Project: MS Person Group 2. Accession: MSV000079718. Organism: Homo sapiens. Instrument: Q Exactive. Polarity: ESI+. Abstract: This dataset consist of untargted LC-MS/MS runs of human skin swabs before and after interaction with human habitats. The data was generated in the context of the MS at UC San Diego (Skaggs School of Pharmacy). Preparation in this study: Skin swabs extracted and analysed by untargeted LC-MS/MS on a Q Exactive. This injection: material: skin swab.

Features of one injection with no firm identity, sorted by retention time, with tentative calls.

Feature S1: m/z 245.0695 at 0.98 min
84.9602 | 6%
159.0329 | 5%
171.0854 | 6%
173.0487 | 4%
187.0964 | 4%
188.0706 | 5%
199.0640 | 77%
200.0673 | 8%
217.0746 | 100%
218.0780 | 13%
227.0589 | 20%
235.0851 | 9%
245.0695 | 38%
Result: Reads as metal adduct ion. Estimated probability 0.85.

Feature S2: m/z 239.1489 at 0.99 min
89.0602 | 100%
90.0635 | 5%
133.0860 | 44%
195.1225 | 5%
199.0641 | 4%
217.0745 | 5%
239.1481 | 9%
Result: Likely pentaethylene glycol, OCCOCCOCCOCCOCCO (C10H22O6, [M+H]+). Class: Organooxygen compounds. Estimated probability 0.86.
Annotated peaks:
  239.1481 precursor
  195.1225 C8H19O5+ (loss of C2H4O)
  133.0860 C6H13O3+ (loss of C4H10O3)
  89.0602 C4H9O2+ (loss of C6H14O4)
Possible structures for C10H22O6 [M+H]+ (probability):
  pentaethylene glycol, OCCOCCOCCOCCOCCO: 86%
  not listed: 14%

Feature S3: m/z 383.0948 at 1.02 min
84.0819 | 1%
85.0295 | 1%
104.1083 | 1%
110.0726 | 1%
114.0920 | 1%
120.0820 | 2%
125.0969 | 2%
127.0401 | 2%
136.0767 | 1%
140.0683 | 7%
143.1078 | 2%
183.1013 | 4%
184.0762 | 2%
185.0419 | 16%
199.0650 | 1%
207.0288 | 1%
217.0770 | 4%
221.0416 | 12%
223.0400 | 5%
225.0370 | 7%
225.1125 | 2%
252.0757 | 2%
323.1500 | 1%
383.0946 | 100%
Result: Losses from the precursor: C6H10O5 to 221.0416. Fragments with one fitting formula: 114.0920 C6H12NO+.

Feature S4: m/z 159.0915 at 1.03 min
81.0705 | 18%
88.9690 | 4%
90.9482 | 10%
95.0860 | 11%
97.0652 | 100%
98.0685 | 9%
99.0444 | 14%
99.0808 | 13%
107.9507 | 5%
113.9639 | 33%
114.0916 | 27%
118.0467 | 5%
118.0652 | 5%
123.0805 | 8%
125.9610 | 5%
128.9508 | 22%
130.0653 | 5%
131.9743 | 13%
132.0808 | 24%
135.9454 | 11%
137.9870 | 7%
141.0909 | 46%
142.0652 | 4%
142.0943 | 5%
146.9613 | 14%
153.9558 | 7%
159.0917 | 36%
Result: The ion is C10H11N2+. A better scan would help confirm this. Some main peaks are unassigned, so the spectrum may be mixed.

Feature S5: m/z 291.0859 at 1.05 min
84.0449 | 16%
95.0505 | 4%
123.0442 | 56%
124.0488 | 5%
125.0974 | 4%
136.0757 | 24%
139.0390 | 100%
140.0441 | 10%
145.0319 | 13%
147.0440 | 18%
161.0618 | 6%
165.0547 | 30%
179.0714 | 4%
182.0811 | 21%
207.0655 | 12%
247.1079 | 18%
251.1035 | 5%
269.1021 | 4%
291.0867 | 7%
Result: Tentatively epicatechin, Oc1cc(O)c2c(c1)OC(c1ccc(O)c(O)c1)C(O)C2 (C15H14O6, [M+H]+). Estimated probability 0.60.
Annotated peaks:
  291.0867 precursor
  207.0655 C11H11O4+ (loss of C4H4O2)
  179.0714 C10H11O3+ (loss of C5H4O3)
  165.0547 C9H9O3+ (loss of C6H6O3)
  147.0440 C9H7O2+ (loss of C6H8O4)
  139.0390 C7H7O3+ (loss of C8H8O3)
  123.0442 C7H7O2+ (loss of C8H8O4)
Possible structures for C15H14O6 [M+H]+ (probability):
  epicatechin, Oc1cc(O)c2c(c1)OC(c1ccc(O)c(O)c1)C(O)C2: 60%
  Oc1cc(O)c(CC2OC2c2ccc(O)c(O)c2)c(O)c1: 3%
  2-(2,3-dihydroxyphenyl)-3,4-dihydro-2H-chromene-3,5,7-triol, Oc1cc(O)c2c(c1)OC(c1cccc(O)c1O)C(O)C2: 3%
  not listed: 34%

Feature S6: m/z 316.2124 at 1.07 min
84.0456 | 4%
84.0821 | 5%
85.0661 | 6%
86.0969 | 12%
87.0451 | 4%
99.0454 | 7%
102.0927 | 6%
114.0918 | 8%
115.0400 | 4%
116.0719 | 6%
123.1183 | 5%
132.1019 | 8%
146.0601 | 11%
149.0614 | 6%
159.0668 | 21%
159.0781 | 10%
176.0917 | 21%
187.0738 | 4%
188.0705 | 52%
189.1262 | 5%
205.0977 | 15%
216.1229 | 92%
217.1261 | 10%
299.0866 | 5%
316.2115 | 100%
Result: Best ion formula, uncertain: C16H30NO5+. A better scan would help confirm this. Estimated probability 0.66.
Annotated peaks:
  316.2115 precursor
  216.1229 C10H18NO4+ (loss of C6H12O)
  176.0917 C7H14NO4+ (loss of C9H16O)
  146.0601 C9H8NO+ (loss of C7H22O4)
  132.1019 C6H14NO2+ (loss of C10H16O3)
  115.0400 C5H7O3+
  114.0918 C6H12NO+
  87.0451 C4H7O2+
  86.0969 C5H12N+
Possible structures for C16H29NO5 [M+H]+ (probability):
  COC(=O)CCC(=O)OCCN1C(C)(C)CC(O)CC1(C)C: 26%
  not listed: 74%

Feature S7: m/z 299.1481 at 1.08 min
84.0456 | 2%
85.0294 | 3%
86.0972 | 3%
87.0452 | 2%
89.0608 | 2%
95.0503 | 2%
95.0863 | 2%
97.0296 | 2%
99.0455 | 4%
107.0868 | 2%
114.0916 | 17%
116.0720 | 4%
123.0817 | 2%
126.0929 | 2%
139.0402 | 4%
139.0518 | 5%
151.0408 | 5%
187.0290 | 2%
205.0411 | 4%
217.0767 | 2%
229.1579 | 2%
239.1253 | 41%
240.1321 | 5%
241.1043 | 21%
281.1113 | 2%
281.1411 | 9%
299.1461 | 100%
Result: Fragments with one fitting formula: 114.0916 C6H12NO+, 86.0972 C5H12N+.

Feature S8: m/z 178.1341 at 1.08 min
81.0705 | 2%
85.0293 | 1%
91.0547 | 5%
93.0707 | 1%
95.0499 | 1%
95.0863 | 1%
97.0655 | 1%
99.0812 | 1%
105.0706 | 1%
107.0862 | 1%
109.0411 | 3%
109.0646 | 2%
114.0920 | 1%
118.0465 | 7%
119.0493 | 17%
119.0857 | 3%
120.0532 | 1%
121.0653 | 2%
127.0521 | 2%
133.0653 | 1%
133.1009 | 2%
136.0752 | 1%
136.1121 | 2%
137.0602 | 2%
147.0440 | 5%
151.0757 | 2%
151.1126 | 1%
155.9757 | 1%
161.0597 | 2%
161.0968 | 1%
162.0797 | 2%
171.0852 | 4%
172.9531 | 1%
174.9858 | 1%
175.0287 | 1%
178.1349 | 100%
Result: Best ion formula, uncertain: C10H16N3+. The call may need more than this one scan.

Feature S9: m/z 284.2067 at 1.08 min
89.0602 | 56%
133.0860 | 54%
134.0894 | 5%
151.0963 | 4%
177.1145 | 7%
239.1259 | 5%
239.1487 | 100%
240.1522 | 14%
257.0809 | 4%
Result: C12H30NO6+; most likely C12H26O6 as [M+NH4]+. No structure assigned. A better scan would help confirm this. Estimated probability 0.84.
Annotated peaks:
  239.1487 C10H23O6+ (loss of C2H7N)
  151.0963 C6H15O4+ (loss of C6H15NO2)
  133.0860 C6H13O3+ (loss of C6H17NO3)
  89.0602 C4H9O2+ (loss of C8H21NO4)

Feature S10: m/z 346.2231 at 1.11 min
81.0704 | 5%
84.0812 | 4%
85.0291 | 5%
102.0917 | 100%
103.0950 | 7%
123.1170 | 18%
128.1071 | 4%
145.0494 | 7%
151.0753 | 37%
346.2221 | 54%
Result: C17H32NO6+; most likely C17H31NO6 as [M+H]+. No structure assigned. A better scan would help confirm this. Estimated probability 0.81.
Annotated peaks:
  346.2221 precursor
  151.0753 C9H11O2+ (loss of C8H21NO4)
  145.0494 C6H9O4+
  128.1071 C7H14NO+
  123.1170 C9H15+
  102.0917 C5H12NO+
  85.0291 C4H5O2+
  84.0812 C5H10N+
  81.0704 C6H9+
Possible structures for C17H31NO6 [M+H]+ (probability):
  CC1(C)CC(OC(=O)CCC(=O)OCCO)CC(C)(C)N1CCO (in silico): 13%
  CC1(C)CC(OCCOC(=O)CCC(=O)O)CC(C)(C)N1CCO (in silico): 4%
  not listed: 83%

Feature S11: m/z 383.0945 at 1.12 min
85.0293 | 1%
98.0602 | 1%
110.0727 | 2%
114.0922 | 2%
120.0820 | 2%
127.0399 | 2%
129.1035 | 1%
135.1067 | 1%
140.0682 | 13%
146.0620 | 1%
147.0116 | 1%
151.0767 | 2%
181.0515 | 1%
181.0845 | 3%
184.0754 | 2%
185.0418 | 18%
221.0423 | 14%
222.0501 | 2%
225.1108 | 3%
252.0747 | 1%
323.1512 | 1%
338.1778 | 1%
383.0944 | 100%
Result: Likely COc1cc(C(=O)OC2OC(CO)C(O)C(O)C2O)cc(O)c1OC or a close isomer (C15H20O10, [M+Na]+). Estimated probability 0.81.
Annotated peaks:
  383.0944 precursor
  222.0501 C9H11NaO5+•
  221.0423 C9H10NaO5+ (loss of C6H10O5)
  185.0418 C6H10NaO5+ (loss of C9H10O5)
  181.0845 C8H14NaO3+
  127.0399 C6H7O3+
  85.0293 C4H5O2+
Possible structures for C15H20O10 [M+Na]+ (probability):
  Benzoic acid + 1O, 2MeO, O-Hex, COc1cc(C(=O)OC2OC(CO)C(O)C(O)C2O)cc(OC)c1O: 11%
  Glucosyringic acid, COc1cc(C(=O)O)cc(OC)c1OC1OC(CO)C(O)C(O)C1O: 10%
  COc1cc(C(=O)OC2OC(CO)C(O)C(O)C2O)cc(O)c1OC: 6%
  not listed: 73%

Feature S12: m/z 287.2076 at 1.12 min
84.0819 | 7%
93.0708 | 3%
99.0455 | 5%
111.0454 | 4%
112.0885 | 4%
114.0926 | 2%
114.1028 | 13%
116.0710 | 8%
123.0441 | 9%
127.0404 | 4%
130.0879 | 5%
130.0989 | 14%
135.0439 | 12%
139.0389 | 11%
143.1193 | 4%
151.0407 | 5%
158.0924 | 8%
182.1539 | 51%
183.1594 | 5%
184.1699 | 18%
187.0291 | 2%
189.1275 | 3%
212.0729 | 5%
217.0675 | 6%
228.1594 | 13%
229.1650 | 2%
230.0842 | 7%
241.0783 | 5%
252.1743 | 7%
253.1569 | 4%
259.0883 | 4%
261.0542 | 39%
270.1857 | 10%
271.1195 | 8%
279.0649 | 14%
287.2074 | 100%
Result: Fragments with one fitting formula: 158.0924 C6H12N3O2+, 116.0710 C5H10NO2+.

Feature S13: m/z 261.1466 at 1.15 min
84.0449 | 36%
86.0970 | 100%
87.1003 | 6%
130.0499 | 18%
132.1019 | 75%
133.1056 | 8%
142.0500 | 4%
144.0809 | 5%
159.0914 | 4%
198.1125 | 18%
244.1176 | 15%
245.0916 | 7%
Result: Fragments with one fitting formula: 86.0970 C5H12N+, 84.0449 C4H6NO+.

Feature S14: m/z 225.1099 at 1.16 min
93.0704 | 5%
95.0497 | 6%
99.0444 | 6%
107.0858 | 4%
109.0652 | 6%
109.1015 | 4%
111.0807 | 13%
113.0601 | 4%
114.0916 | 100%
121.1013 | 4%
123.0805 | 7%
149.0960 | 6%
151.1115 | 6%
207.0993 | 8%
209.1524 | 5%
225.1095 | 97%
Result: Best ion formula, uncertain: C10H18NaO4+.

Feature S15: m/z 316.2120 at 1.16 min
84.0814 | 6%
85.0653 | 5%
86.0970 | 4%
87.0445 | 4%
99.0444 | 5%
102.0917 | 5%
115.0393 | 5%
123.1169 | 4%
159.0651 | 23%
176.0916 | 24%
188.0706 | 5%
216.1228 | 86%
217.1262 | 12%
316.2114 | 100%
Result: Tentatively COC(=O)CCC(=O)OCCN1C(C)(C)CC(O)CC1(C)C (C16H29NO5, [M+H]+). Estimated probability 0.64.
Annotated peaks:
  316.2114 precursor
  216.1228 C10H18NO4+ (loss of C6H12O)
  176.0916 C7H14NO4+ (loss of C9H16O)
  159.0651 C7H11O4+ (loss of C9H19NO)
  123.1169 C9H15+ (loss of C7H15NO5)
  115.0393 C5H7O3+
  102.0917 C5H12NO+
  99.0444 C5H7O2+
  87.0445 C4H7O2+
  86.0970 C5H12N+
  85.0653 C5H9O+
  84.0814 C5H10N+
Possible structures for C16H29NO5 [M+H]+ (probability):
  COC(=O)CCC(=O)OCCN1C(C)(C)CC(O)CC1(C)C: 64%
  C=C(CC(=O)OC)OOCCN1C(C)(C)CC(O)CC1(C)C: 6%
  COC(=O)CCC(=O)OCCN1C(C)(C)CCC(O)C1(C)C: 3%
  not listed: 27%

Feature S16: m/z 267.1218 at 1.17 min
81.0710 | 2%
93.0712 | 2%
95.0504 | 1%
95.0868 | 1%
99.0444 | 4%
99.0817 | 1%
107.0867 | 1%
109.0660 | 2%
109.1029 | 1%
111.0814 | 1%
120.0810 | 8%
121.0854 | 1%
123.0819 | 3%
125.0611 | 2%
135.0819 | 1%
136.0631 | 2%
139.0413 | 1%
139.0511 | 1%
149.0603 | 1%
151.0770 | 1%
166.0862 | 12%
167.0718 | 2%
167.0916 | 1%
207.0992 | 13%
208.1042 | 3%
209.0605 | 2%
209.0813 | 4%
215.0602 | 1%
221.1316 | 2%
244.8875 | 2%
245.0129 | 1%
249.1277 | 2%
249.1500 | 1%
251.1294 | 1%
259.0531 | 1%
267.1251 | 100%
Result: Fragments with one fitting formula: 120.0810 C8H10N+, 99.0444 C5H7O2+.
